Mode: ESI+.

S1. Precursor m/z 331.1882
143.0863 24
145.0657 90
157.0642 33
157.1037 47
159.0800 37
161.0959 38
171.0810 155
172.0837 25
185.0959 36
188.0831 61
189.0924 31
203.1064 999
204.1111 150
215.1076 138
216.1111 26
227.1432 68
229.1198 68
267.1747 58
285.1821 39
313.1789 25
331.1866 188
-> Tentatively 15-Hydroxy-7-oxodehydroabietic acid, CC(C)(O)c1ccc2c(c1)C(=O)CC1C(C)(C(=O)O)CCCC21C (C20H26O4, [M+H]+). Class: Prenol lipids. Retention time: 276 s.
Assigned peaks: 331.1866 precursor; 267.1747 C19H23O+ (CH2O2 + H2O lost); 229.1198 C15H17O2+; 227.1432 C16H19O+; 215.1076 C14H15O2+; 203.1064 C13H15O2+; 171.0810 C12H11O+; 145.0657 C10H9O+
Structure candidates for C20H26O4 [M+H]+, most likely first: 0.60 15-Hydroxy-7-oxodehydroabietic acid, CC(C)(O)c1ccc2c(c1)C(=O)CC1C(C)(C(=O)O)CCCC21C; 0.40 other

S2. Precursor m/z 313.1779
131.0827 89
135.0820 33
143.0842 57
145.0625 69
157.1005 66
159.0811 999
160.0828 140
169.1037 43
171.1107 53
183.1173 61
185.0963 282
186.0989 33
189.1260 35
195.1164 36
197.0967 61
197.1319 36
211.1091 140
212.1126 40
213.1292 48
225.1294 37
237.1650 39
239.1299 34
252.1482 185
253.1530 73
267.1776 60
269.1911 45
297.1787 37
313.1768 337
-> Likely formula C20H24O3 ([M+H]+, ion C20H25O3+). Retention time: 277 s.
Assigned peaks: 313.1768 precursor; 269.1911 C19H25O+ (CO2 lost); 197.0967 C14H13O+; 185.0963 C13H13O+; 183.1173 C14H15+; 159.0811 C11H11O+; 157.1005 C12H13+; 143.0842 C11H11+
Structure candidates, most likely first: 0.09 C=C(C)c1ccc2c(c1)C(=O)CC1C(C)(C(=O)O)CCCC21C as [M+H]+ (in silico); 0.08 15-Hydroxy-7-oxodehydroabietic acid, CC(C)(O)c1ccc2c(c1)C(=O)CC1C(C)(C(=O)O)CCCC21C as [M+H-H2O]+; 0.83 other

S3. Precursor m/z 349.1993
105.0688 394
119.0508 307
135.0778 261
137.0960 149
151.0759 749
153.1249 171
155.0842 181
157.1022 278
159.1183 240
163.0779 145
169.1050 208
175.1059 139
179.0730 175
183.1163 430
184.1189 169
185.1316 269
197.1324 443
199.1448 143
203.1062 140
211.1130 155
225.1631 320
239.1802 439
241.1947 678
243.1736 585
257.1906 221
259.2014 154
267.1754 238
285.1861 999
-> Tentatively Gibberellin A14, C=C1CC23CC1CCC2C1(C)CCC(O)C(C)(C(=O)O)C1C3C(=O)O (C20H28O5, [M+H]+). Retention time: 280 s.
Assigned peaks: 285.1861 C19H25O2+ (CH2O2 + H2O lost); 267.1754 C19H23O+ (CH6O4 lost); 257.1906 C18H25O+ (C2H4O4 lost); 243.1736 C17H23O+; 241.1947 C18H25+; 239.1802 C18H23+; 225.1631 C17H21+; 203.1062 C13H15O2+; 197.1324 C15H17+; 185.1316 C14H17+; 183.1163 C14H15+; 157.1022 C12H13+; 155.0842 C12H11+; 151.0759 C9H11O2+; 137.0960 C9H13O+; 105.0688 C8H9+
Structure candidates for C20H28O5 [M+H]+, most likely first: 0.55 Gibberellin A14, C=C1CC23CC1CCC2C1(C)CCC(O)C(C)(C(=O)O)C1C3C(=O)O; 0.09 C=C1CC23CC1CCC2C1(CO)CCCC(C)(C(=O)O)C1C3C(=O)O; 0.05 C=C1CC23CCC1CC2C1(C)CCC(O)C(C)(C(=O)O)C1C3C(=O)O; 0.04 Gibberellin A112, C=C1CC23CC1C(O)CC2C1(C)CCCC(C)(C(=O)O)C1C3C(=O)O; 0.04 C=C1CC23CC1CCC2C1(C)CCCC(C)(C(=O)O)C1(O)C3C(=O)O; 0.23 other

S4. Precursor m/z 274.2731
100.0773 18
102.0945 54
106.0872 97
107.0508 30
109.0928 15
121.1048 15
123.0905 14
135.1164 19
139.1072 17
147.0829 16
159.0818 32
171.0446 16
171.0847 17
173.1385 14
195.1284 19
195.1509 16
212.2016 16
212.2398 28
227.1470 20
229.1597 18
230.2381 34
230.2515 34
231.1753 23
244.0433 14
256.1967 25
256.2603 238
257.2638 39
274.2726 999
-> Best ion formula, uncertain: C16H36NO2+. Retention time: 284 s.

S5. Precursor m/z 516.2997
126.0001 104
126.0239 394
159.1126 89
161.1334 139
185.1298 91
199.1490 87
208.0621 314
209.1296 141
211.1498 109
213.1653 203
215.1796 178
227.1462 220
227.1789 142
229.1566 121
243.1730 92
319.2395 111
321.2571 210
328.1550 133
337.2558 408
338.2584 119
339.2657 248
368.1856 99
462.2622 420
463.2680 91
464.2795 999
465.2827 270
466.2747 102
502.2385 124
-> Likely Taurocholic acid, CC(CCC(=O)NCCS(=O)(=O)O)C1CCC2C3C(O)CC4CC(O)CCC4(C)C3CC(O)C12C or a close isomer (C26H45NO7S, [M+H]+). Class: Steroids and steroid derivatives. Retention time: 286 s.
Assigned peaks: 339.2657 C24H35O+; 328.1550 C16H26NO4S+; 321.2571 C24H33+; 319.2395 C24H31+; 243.1730 C17H23O+; 229.1566 C16H21O+; 227.1789 C17H23+; 227.1462 C13H23OS+; 215.1796 C16H23+; 199.1490 C15H19+; 161.1334 C12H17+; 126.0001 C5H4NOS+
Structure candidates for C26H45NO7S [M+H]+, most likely first: 0.32 Taurocholic acid, CC(CCC(=O)NCCS(=O)(=O)O)C1CCC2C3C(O)CC4CC(O)CCC4(C)C3CC(O)C12C; 0.04 CC(CCC(=O)NCCS(=O)(=O)O)C1CCC2C3(O)CCC4CC(O)CCC4(C)C3CC(O)C12C; 0.03 CC(CCC(=O)NCCS(=O)(=O)O)C1CCC2C3C(O)CC4CC(O)CCC4(C)C3C(O)CC12C; 0.03 CC(CCC(=O)NCCS(=O)(=O)O)C1CCC2C3CC(O)C4CC(O)CCC4(C)C3CC(O)C12C; 0.58 other

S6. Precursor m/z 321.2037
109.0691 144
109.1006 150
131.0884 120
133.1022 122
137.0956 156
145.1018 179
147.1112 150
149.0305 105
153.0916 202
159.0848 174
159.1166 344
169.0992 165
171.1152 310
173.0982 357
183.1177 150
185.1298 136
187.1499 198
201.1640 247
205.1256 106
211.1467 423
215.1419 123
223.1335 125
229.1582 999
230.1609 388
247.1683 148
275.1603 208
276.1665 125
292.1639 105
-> Likely formula C19H28O4 ([M+H]+, ion C19H29O4+). Retention time: 287 s.
Assigned peaks: 247.1683 C16H23O2+ (C3H6O2 lost); 229.1582 C16H21O+ (C3H8O3 lost); 223.1335 C13H19O3+ (C6H10O lost); 215.1419 C15H19O+; 211.1467 C16H19+; 201.1640 C15H21+; 171.1152 C13H15+; 159.1166 C12H15+; 153.0916 C9H13O2+; 145.1018 C11H13+; 137.0956 C9H13O+; 133.1022 C10H13+; 109.1006 C8H13+

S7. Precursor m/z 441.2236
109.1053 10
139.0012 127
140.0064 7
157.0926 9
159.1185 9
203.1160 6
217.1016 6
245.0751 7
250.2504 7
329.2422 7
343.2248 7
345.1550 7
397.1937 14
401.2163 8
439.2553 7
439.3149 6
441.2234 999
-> Best ion formula, uncertain: C24H34NaO6+. Retention time: 316 s.
Assigned peaks: 441.2234 precursor; 217.1016 C17H13+
Structure candidates for C24H34O6 [M+Na]+, most likely first: 0.13 Boletinin H, CC(=CCCC(C)=CCOC(=O)C=CC(=O)O)CCC=C(C)CCC=C(C)C(=O)O; 0.87 other

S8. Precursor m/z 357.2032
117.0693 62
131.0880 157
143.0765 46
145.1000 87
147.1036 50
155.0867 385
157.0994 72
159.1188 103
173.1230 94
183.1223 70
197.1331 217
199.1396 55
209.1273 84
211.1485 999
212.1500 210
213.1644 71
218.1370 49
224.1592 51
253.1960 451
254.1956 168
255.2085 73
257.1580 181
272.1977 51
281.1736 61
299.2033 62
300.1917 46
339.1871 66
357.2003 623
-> Likely formula C20H30O4 ([M+Na]+, ion C20H30NaO4+). Another ion of the same compound would help confirm this. Retention time: 324 s.
Assigned peaks: 357.2003 precursor; 253.1960 C19H25+; 213.1644 C16H21+; 211.1485 C16H19+; 197.1331 C15H17+; 155.0867 C12H11+; 117.0693 C9H9+

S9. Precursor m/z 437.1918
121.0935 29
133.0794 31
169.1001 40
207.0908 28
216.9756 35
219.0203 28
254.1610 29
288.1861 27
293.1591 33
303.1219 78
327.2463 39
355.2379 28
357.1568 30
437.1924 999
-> Best ion formula, uncertain: C24H30NaO6+. This scan alone may not settle the call. Retention time: 324 s.

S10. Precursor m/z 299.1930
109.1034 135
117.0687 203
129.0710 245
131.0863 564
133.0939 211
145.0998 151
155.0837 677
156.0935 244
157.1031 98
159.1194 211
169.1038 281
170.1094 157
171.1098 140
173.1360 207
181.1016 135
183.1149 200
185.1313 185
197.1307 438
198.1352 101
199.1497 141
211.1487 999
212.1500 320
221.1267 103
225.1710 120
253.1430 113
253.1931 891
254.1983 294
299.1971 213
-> Unknown. Retention time: 330 s.

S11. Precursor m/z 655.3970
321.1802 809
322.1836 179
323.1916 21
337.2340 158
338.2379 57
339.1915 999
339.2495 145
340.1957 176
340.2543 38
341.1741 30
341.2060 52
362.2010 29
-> Best ion formula, uncertain: C40H56NaO6+. Retention time: 342 s.
Assigned peaks: 341.2060 C20H30NaO3+; 339.1915 C20H28NaO3+; 321.1802 C20H26NaO2+

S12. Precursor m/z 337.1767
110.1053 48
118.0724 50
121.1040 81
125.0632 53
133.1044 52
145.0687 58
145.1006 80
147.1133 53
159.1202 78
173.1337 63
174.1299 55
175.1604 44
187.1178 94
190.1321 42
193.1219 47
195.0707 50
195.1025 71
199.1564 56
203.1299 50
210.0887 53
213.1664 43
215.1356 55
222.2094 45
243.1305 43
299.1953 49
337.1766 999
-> Composition C20H26NaO3+; not identified further. Another ion of the same compound would help confirm this. Retention time: 347 s.

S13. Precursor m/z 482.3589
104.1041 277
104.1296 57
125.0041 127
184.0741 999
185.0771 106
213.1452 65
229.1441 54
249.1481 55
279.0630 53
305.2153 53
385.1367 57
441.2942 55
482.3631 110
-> Likely formula C24H52NO6P ([M+H]+, ion C24H53NO6P+). Class: Glycerophospholipids. This scan alone may not settle the call. Retention time: 363 s.
Assigned peaks: 482.3631 precursor; 249.1481 C15H21O3+

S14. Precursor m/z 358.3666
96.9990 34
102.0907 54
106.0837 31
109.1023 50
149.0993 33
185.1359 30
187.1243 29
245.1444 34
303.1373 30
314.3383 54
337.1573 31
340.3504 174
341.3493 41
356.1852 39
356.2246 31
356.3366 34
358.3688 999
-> Composition C22H48NO2+; not identified further. This scan alone may not settle the call. Retention time: 366 s.

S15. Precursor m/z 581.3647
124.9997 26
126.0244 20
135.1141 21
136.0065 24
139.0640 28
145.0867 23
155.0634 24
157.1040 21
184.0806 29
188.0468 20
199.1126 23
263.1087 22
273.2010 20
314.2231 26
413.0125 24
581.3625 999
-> Composition C30H54NaO9+; not identified further. Another ion of the same compound would help confirm this. Retention time: 368 s.

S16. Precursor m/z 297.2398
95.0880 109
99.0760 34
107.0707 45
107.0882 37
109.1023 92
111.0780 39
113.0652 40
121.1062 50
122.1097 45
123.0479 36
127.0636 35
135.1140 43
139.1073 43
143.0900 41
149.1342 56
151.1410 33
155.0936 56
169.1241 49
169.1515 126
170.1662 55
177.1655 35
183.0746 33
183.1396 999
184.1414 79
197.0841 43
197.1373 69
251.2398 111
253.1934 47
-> Best ion formula, uncertain: C18H33O3+. This scan alone may not settle the call. Retention time: 386 s.

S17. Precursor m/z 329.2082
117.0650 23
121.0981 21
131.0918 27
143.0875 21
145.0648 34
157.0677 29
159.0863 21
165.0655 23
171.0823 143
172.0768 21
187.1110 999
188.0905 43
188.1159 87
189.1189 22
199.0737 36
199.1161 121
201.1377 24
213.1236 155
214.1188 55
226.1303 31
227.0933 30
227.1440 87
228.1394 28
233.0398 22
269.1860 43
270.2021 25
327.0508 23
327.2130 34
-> Best ion formula, uncertain: C19H30NaO3+. Another ion of the same compound would help confirm this. Retention time: 395 s.
Assigned peaks: 269.1860 C17H26NaO+ (C2H4O2 lost); 227.1440 C16H19O+; 213.1236 C13H18NaO+; 187.1110 C13H15O+

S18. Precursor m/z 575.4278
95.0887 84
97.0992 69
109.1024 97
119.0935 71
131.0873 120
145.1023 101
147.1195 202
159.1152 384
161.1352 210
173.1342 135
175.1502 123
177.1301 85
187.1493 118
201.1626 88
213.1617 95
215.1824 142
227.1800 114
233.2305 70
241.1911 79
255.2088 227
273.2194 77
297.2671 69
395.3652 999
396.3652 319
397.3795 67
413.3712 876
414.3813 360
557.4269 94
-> Best ion formula, uncertain: C35H59O6+. Retention time: 403 s.
Assigned peaks: 397.3795 C29H49+; 395.3652 C29H47+; 273.2194 C19H29O+; 255.2088 C19H27+; 227.1800 C17H23+; 213.1617 C16H21+; 201.1626 C15H21+; 187.1493 C14H19+; 159.1152 C12H15+; 145.1023 C11H13+; 109.1024 C8H13+

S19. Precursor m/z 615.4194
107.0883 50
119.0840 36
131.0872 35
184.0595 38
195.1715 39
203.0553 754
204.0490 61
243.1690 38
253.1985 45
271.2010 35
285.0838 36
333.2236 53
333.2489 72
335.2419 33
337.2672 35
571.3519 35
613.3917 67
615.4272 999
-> Best ion formula, uncertain: C31H62NNaO7P+. The selected precursor is its M+1 isotope peak. Retention time: 431 s.

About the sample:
Source given for the study: animalia
Acquired on: maXis
Preparation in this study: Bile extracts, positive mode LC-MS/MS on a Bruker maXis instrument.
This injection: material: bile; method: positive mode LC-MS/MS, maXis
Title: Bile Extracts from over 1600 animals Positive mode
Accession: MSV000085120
